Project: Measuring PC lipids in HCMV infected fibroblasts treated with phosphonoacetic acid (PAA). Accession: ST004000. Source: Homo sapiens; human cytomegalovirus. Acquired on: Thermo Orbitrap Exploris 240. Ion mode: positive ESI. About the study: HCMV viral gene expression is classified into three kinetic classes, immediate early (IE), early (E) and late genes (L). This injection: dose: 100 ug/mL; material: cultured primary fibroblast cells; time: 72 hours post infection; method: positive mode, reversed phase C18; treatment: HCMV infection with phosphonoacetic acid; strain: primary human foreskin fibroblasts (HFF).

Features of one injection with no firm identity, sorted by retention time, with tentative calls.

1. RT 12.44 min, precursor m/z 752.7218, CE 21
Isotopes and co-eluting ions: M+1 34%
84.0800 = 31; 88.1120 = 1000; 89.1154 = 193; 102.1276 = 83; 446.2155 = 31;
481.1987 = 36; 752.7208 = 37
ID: Formula: undetermined. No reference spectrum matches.

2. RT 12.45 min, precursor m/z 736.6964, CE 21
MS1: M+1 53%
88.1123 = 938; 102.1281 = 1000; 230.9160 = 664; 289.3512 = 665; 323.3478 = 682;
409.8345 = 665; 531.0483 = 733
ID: Best ion formula, uncertain: C50H90NO2+. Much of the strong signal is not assigned to this ion.

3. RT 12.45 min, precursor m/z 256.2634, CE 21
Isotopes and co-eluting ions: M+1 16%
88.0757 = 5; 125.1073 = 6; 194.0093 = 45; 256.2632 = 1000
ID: The ion is C16H34NO+. May be an in-source fragment.

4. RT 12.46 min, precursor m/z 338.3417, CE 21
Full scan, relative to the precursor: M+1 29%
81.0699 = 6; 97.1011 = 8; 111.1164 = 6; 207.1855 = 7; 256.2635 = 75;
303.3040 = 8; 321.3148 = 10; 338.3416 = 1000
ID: Likely formula C22H43NO ([M+H]+, ion C22H44NO+).
Peak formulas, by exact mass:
  81.0699 = C6H9+
  97.1011 = C7H13+
  111.1164 = C8H15+
  256.2635 = C16H34NO+ (C6H10 lost)
  303.3040 = C22H39+ (H2O + NH3 lost)
  321.3148 = C22H41O+ (NH3 lost)
  338.3416 = C22H44NO+ (precursor)

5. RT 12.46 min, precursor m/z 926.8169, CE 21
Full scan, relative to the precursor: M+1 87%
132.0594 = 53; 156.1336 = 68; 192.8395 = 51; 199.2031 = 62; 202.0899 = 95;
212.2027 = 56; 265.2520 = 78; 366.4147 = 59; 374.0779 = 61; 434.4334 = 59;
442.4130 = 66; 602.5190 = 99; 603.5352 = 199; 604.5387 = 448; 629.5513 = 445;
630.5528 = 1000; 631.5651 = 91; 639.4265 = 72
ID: The ion is C59H108NO6+.

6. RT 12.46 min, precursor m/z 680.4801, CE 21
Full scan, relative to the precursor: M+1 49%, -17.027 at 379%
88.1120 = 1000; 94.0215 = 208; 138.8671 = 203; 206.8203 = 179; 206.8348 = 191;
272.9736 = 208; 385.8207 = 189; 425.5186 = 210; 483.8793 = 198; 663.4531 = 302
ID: The ion is C42H67NO4P+. This ion alone may not settle the call.

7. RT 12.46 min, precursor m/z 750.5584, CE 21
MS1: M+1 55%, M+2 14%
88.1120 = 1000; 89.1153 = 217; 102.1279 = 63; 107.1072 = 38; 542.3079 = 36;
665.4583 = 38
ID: Candidate ion formulas, none certain: C47H77NO4P+, score 0.20. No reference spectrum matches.

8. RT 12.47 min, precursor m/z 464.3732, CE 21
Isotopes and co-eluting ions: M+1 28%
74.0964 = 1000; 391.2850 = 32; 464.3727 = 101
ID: Best ion formula, uncertain: C28H50NO4+.
Peak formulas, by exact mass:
  74.0964 = C4H12N+
  464.3727 = C28H50NO4+ (precursor)

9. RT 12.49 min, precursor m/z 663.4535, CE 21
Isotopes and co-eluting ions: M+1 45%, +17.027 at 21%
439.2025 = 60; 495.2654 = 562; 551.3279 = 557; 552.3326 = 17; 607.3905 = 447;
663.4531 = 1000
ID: [M+H]+ of C42H63O4P, probably Tris(2,4-di-tert-butylphenyl)phosphate, CC(C)(C)c1ccc(OP(=O)(Oc2ccc(C(C)(C)C)cc2C(C)(C)C)Oc2ccc(C(C)(C)C)cc2C(C)(C)C)c(C(C)(C)C)c1. Likely class: Organic phosphoric acids and derivatives.
Candidates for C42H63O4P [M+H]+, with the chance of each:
  Tris(2,4-di-tert-butylphenyl)phosphate, CC(C)(C)c1ccc(OP(=O)(Oc2ccc(C(C)(C)C)cc2C(C)(C)C)Oc2ccc(C(C)(C)C)cc2C(C)(C)C)c(C(C)(C)C)c1 (0.81)
  something else (0.19)
Peak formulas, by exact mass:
  439.2025 = C26H32O4P+
  495.2654 = C30H40O4P+
  551.3279 = C34H48O4P+
  607.3905 = C38H56O4P+ (C4H8 lost)
  663.4531 = C42H64O4P+ (precursor)

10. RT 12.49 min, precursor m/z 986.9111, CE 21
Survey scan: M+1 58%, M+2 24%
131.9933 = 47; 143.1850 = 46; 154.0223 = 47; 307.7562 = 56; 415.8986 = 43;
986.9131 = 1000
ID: Best ion formula, uncertain: C63H120NO6+. This scan alone may not settle the call.

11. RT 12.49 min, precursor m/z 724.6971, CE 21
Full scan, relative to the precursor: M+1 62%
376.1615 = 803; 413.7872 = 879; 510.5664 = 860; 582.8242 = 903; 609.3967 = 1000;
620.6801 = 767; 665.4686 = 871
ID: Best ion formula, uncertain: C49H90NO2+. This scan alone may not settle the call. Much of the strong signal is not assigned to this ion.

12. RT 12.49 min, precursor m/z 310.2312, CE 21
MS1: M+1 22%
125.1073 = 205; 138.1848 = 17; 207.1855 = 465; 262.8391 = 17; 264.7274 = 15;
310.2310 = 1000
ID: Best ion formula, uncertain: C17H32N3S+. This scan alone may not settle the call.
Candidates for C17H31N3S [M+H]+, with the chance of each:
  N,N'-dicyclohexylthiomorpholine-4-carboximidamide, C1CCC(N=C(NC2CCCCC2)N2CCSCC2)CC1 (0.20)
  something else (0.80)
Peak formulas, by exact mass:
  125.1073 = C7H13N2+
  207.1855 = C13H23N2+
  310.2310 = C17H32N3S+ (precursor)

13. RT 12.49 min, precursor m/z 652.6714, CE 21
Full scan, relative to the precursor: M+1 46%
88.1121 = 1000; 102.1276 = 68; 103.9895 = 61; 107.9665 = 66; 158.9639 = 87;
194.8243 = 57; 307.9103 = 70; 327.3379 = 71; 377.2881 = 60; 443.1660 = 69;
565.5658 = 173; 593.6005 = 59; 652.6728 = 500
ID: Candidate ion formulas, none certain: C41H86N3O2+, score 0.22. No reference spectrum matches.

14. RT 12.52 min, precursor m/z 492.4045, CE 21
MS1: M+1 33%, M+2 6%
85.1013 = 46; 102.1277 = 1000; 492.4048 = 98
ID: Tentatively CCCCCCNC(=O)CCC(C)C1CCC2C3C(O)CC4CC(O)CCC4(C)C3CC(O)C12C (C30H53NO4, [M+H]+).
Candidates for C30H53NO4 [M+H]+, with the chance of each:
  CCCCCCNC(=O)CCC(C)C1CCC2C3C(O)CC4CC(O)CCC4(C)C3CC(O)C12C (0.51)
  CCCCCCNC(=O)CCC(C)C1CCC2C3C(O)C(O)C4CC(O)CCC4(C)C3CCC12C (in silico) (0.04)
  something else (0.45)
Peak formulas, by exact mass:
  85.1013 = C6H13+
  102.1277 = C6H16N+
  492.4048 = C30H54NO4+ (precursor)

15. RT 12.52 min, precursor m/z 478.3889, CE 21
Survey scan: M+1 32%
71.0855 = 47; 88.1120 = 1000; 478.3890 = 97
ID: Best ion formula, uncertain: C29H52NO4+.
Peak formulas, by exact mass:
  71.0855 = C5H11+
  88.1120 = C5H14N+
  478.3890 = C29H52NO4+ (precursor)

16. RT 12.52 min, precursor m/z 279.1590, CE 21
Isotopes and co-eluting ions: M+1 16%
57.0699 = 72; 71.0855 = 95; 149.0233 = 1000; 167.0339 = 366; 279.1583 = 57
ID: Tentatively MEHP, CCCCC(CC)COC(=O)c1ccccc1C(=O)O (C16H22O4, [M+H]+).
Candidates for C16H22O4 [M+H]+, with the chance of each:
  MEHP, CCCCC(CC)COC(=O)c1ccccc1C(=O)O (0.67)
  Octyl hydrogen phthalate, CCCCCCCCOC(=O)c1ccccc1C(=O)O (0.04)
  something else (0.29)
Peak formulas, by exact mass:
  57.0699 = C4H9+
  71.0855 = C5H11+
  149.0233 = C8H5O3+
  167.0339 = C8H7O4+
  279.1583 = C16H23O4+ (precursor)
